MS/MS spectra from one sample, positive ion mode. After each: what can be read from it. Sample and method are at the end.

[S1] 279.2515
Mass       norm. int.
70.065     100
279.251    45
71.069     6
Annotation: Ion formula probably C18H32NO+. What was isolated is the M+1 isotope of that ion. Estimated probability 0.89. It comes off at 322 s.

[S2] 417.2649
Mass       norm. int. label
271.206    100        C19H27O+
120.066    88
135.044    52         C8H7O2+
102.055    43
213.164    41         C16H21+
74.060     39
119.086    36         C9H11+
251.180    35         C19H23+
272.209    32
81.070     29         C6H9+
Annotation: Ion formula C25H37O5+; adduct and structure open. A better scan would help confirm this. Estimated probability 0.93. It comes off at 323 s.

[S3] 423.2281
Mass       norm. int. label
121.065    100        C8H9O+
355.165    55         C20H23N2O4+
164.107    35         C10H14NO+
69.070     14         C5H9+
136.076    11         C8H10NO+
327.170    9          C19H23N2O3+
175.112    9          C12H15O+
356.168    8
423.232    6          C25H31N2O4+ (precursor)
137.133    6          C10H17+
Annotation: Likely Alternarizine B, COc1ccc(CC2C(=O)NC(Cc3ccc(OCC=C(C)C)cc3)C(=O)N2C)cc1 or a close isomer (C25H30N2O4, [M+H]+). Estimated probability 0.74. It comes off at 324 s.
Possible structures for C25H30N2O4 [M+H]+ (probability): Alternarizine B, COc1ccc(CC2C(=O)NC(Cc3ccc(OCC=C(C)C)cc3)C(=O)N2C)cc1, p=74%; none of these, p=26%

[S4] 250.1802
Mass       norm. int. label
250.180    100        C15H24NO2+ (precursor)
70.065     91         C4H8N+
96.044     78         C5H6NO+
125.096    25         C8H13O+
97.101     13         C7H13+
95.086     9          C7H11+
107.086    7          C8H11+
81.070     7          C6H9+
67.054     6          C5H7+
55.055     5          C4H7+
Annotation: Tentatively 1-(2,3-dihydro-1H-pyrrol-1-yl)-2-methyldec-8-ene-1,3-dione, CC=CCCCCC(=O)C(C)C(=O)N1C=CCC1 (C15H23NO2, [M+H]+). Likely class: Organooxygen compounds. Estimated probability 0.50. It comes off at 326 s.
Possible structures for C15H23NO2 [M+H]+ (probability): 1-(2,3-dihydro-1H-pyrrol-1-yl)-2-methyldec-8-ene-1,3-dione, CC=CCCCCC(=O)C(C)C(=O)N1C=CCC1, p=50%; none of these, p=50%

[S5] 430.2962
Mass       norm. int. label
214.108    100        C10H16NO4+
412.287    86
411.289    31
170.118    31         C9H16NO2+
269.190    17         C19H25O+
215.111    16
413.291    15
161.133    14         C12H17+
394.277    14
182.118    14         C10H16NO2+
Annotation: Tentatively CCC(C)c1c(O)c(C(=O)C2C3C(C)CC(C)CC3C=CC2C2(C)OC2C)c(O)n1C (C26H39NO4, [M+H]+). Estimated probability 0.55. It comes off at 326 s.
Possible structures for C26H39NO4 [M+H]+ (probability): CCC(C)c1c(O)c(C(=O)C2C3C(C)CC(C)CC3C=CC2C2(C)OC2C)c(O)n1C, p=55%; C=C(C(C)O)C1C=CC2CC(C)CC(C)C2C1C(O)=C1C(=O)C(C(C)CC)N(C)C1=O, p=6%; CC1=CC2CC(C)CC(C)C2C(C(=O)C2=C(O)C(C(C)C)N(C)C2=O)C1C1(C)OC1C, p=5%; CC(C)CC1C(=O)C(=C(O)C2C3C(C)CC(C)CC3C=CC2C2(C)OC2C)C(=O)N1C, p=3%; none of these, p=31%

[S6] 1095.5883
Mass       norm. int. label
142.026    100        C2H9NO4P+
617.370    14
616.367    11
153.055    6          C8H9O3+
81.070     5          C6H9+
263.237    5          C18H31O+
95.086     5          C7H11+
371.258    5
123.117    4          C9H15+
618.374    4
Annotation: Tentatively AKML D, CC1CCCC=CCCCCCCCCC(O)C(O)C2OC2C(OP(=O)(O)OCCN)CC=CC(=O)O1 (C26H46NO9P, [2M+H]+). Another ion of the same compound would help confirm this. Estimated probability 0.58. It comes off at 328 s.

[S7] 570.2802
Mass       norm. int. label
429.261    100        C24H38NaO5+
164.008    27         C2H8NNaO4P+
120.966    26
570.281    15         C26H46NNaO9P+ (precursor)
430.265    13
527.239    4
529.193    3
95.086     2
Annotation: [M+Na]+ of C26H46NO9P, probably AKML D, CC1CCCC=CCCCCCCCCC(O)C(O)C2OC2C(OP(=O)(O)OCCN)CC=CC(=O)O1. Estimated probability 0.73. It comes off at 328 s.
Possible structures for C26H46NO9P [M+Na]+ (probability): AKML D, CC1CCCC=CCCCCCCCCC(O)C(O)C2OC2C(OP(=O)(O)OCCN)CC=CC(=O)O1, p=73%; none of these, p=27%

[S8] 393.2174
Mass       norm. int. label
134.097    100        C9H12N+
325.155    100        C19H21N2O3+
175.112    37         C12H15O+
136.076    31         C8H10NO+
69.070     27         C5H9+
297.160    25         C18H21N2O2+
393.218    20         C24H29N2O3+ (precursor)
149.023    14         C8H5O3+
326.158    12
127.050    12         C5H7N2O2+
Annotation: Likely Alternarizine A, CC(C)=CCOc1ccc(CC2NC(=O)C(Cc3ccccc3)N(C)C2=O)cc1 or a close isomer (C24H28N2O3, [M+H]+). Estimated probability 0.72. It comes off at 328 s.
Possible structures for C24H28N2O3 [M+H]+ (probability): Alternarizine A, CC(C)=CCOc1ccc(CC2NC(=O)C(Cc3ccccc3)N(C)C2=O)cc1, p=72%; none of these, p=28%

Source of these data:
Organism: Alternaria
MS platform: Q Exactive
Extract: ethyl acetate
Time: 3 weeks
Material: fungal culture extract
Method: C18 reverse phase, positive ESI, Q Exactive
Title: Chemical and Genetic Fungal Diversity
